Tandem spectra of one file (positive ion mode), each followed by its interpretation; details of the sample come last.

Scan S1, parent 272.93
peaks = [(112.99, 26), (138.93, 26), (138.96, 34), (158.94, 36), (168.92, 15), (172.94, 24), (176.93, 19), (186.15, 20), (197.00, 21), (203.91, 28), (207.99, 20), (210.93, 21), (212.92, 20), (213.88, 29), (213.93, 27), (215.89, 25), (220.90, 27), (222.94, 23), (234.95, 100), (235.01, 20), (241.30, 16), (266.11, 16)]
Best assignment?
Likely inorganic or metal-containing ion. (p = 0.65). tR 2.1 min.

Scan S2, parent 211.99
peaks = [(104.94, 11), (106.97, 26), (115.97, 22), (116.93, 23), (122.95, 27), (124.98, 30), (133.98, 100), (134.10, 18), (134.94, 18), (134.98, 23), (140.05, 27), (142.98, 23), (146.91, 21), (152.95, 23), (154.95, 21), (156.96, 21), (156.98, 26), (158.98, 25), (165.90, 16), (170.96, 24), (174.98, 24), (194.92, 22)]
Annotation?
Likely inorganic or metal-containing ion. (p = 0.65). tR 4.0 min.

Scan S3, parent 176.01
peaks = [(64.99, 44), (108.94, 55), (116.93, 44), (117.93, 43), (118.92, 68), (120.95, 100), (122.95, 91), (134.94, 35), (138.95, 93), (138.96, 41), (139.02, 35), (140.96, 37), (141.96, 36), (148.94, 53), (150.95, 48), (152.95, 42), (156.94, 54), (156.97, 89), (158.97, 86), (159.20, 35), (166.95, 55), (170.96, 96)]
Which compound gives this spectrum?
Likely inorganic or metal-containing ion. (p = 0.65). tR 1.2 min.

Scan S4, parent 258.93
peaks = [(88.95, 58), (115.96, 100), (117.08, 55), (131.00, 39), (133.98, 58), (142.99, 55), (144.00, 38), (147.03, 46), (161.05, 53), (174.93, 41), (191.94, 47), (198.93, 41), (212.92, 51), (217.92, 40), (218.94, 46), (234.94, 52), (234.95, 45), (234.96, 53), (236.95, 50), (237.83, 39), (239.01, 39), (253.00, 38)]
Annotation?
Likely inorganic or metal-containing ion. (p = 0.65). tR 2.1 min.

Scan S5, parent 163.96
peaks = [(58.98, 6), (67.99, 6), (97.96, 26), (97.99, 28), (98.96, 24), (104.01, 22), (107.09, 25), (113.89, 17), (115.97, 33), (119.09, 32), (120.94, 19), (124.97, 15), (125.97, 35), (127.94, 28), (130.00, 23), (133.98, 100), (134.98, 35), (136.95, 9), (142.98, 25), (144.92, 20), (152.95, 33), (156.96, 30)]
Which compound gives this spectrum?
Likely inorganic or metal-containing ion. (p = 0.65). tR 1.0 min.

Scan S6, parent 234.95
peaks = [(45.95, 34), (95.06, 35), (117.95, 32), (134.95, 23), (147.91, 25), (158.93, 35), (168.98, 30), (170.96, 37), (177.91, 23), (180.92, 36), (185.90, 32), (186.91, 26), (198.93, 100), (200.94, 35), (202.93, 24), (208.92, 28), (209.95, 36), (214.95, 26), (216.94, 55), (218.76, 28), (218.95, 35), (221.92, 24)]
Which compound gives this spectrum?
Likely inorganic or metal-containing ion. (p = 0.65). tR 1.6 min.

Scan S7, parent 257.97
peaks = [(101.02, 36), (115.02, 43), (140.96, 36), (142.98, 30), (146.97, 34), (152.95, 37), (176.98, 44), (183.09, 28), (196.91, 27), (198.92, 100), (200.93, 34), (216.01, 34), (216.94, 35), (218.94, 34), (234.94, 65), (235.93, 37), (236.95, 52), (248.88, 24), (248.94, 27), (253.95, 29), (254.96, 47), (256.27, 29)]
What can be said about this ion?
Likely inorganic or metal-containing ion. (p = 0.65). tR 3.7 min.

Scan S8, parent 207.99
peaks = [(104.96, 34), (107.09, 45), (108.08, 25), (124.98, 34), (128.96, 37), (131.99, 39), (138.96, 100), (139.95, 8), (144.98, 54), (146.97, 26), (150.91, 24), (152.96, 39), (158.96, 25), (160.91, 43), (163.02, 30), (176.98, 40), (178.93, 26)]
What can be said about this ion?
Likely inorganic or metal-containing ion. (p = 0.65). tR 1.8 min.

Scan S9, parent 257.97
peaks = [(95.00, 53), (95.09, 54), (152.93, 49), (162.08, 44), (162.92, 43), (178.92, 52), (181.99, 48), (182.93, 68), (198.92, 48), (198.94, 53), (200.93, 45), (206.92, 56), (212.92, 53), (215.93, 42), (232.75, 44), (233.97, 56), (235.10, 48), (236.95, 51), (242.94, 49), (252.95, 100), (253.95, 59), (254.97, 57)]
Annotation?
Likely inorganic or metal-containing ion. (p = 0.65). tR 2.8 min.

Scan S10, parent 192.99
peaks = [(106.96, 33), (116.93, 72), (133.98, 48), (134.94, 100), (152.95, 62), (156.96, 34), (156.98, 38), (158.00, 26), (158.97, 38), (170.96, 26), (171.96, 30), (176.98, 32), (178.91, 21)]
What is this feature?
Likely inorganic or metal-containing ion. (p = 0.65). tR 1.5 min.

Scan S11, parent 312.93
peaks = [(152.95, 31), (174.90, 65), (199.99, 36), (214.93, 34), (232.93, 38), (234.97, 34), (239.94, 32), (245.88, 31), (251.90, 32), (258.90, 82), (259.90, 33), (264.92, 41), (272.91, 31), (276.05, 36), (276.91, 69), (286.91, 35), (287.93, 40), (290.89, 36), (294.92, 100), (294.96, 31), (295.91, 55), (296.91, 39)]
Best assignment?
Likely inorganic or metal-containing ion. (p = 0.65). tR 1.3 min.

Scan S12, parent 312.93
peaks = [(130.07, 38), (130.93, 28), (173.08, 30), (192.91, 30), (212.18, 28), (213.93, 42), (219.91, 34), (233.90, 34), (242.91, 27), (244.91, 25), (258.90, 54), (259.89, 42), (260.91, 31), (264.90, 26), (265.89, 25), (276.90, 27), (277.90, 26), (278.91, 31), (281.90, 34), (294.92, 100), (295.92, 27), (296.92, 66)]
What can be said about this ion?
Likely inorganic or metal-containing ion. (p = 0.65). tR 3.6 min.

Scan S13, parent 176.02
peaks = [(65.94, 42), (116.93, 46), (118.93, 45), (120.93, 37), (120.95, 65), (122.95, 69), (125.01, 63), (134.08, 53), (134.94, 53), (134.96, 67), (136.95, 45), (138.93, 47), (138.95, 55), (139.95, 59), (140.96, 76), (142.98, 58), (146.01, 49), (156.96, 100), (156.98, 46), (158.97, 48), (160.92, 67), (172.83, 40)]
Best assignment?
Likely inorganic or metal-containing ion. (p = 0.65). tR 4.6 min.

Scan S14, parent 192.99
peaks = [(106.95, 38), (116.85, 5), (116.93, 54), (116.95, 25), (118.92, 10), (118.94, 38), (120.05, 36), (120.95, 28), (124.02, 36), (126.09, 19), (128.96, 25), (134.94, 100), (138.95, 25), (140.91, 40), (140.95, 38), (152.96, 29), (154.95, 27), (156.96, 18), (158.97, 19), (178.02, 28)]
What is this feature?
Likely inorganic or metal-containing ion. (p = 0.65). tR 2.5 min.

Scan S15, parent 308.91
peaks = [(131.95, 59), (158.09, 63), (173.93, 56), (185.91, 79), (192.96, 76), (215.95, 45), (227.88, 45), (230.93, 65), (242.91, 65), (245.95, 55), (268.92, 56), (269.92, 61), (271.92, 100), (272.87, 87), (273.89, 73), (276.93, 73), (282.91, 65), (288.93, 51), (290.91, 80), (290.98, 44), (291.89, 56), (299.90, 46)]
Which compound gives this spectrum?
Likely inorganic or metal-containing ion. (p = 0.65). tR 1.7 min.

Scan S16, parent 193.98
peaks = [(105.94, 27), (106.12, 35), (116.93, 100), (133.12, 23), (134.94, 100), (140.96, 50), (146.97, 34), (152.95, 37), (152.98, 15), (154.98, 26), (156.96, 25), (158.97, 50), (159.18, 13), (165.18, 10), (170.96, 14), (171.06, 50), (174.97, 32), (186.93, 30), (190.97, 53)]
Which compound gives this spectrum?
Likely inorganic or metal-containing ion. (p = 0.65). tR 1.4 min.

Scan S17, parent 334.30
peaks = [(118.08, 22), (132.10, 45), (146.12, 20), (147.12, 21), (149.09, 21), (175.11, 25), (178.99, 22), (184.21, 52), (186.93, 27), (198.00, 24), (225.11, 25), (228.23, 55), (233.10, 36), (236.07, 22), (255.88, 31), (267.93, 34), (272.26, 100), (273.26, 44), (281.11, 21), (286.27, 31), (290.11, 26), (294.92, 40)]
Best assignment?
Tentative composition C18H40NO4+. A better scan would help confirm this. tR 4.6 min.

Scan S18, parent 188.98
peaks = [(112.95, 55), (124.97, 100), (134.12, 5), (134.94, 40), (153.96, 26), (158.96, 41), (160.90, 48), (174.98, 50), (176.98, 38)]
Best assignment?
Likely inorganic or metal-containing ion. (p = 0.65). tR 3.2 min.

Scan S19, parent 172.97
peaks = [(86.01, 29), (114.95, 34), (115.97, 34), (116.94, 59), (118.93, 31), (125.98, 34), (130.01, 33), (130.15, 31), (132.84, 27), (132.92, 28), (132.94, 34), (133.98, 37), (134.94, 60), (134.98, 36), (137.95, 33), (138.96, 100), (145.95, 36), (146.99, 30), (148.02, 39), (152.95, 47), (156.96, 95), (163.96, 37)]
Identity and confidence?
Likely inorganic or metal-containing ion. (p = 0.65). tR 3.5 min.

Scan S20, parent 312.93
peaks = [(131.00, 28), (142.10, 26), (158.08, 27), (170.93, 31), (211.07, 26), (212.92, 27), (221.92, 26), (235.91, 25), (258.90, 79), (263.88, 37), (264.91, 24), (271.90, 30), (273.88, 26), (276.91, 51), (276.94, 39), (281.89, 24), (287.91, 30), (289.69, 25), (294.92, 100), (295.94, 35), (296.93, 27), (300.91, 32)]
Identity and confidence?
Likely inorganic or metal-containing ion. (p = 0.65). tR 2.7 min.

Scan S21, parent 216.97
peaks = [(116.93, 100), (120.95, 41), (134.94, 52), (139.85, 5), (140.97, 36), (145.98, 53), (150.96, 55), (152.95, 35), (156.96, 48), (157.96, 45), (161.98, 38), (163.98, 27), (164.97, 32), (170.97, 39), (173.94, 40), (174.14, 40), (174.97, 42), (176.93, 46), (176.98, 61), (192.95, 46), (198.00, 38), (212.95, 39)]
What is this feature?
Likely inorganic or metal-containing ion. (p = 0.65). tR 1.4 min.

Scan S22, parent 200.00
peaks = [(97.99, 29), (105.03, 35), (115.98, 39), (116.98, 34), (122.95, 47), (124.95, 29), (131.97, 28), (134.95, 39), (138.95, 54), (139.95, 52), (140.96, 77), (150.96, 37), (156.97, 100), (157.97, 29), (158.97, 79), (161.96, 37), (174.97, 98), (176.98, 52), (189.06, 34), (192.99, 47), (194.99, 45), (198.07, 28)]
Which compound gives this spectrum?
Likely inorganic or metal-containing ion. (p = 0.65). tR 4.6 min.

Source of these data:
Source given for the study: Bryozoan and Tunicates
Instrument: maXis
Study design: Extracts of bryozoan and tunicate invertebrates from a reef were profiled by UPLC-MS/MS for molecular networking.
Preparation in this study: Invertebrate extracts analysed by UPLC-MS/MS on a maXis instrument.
Sample metadata: material: invertebrate extract (bryozoan or tunicate); method: UPLC-MS/MS, maXis
Title: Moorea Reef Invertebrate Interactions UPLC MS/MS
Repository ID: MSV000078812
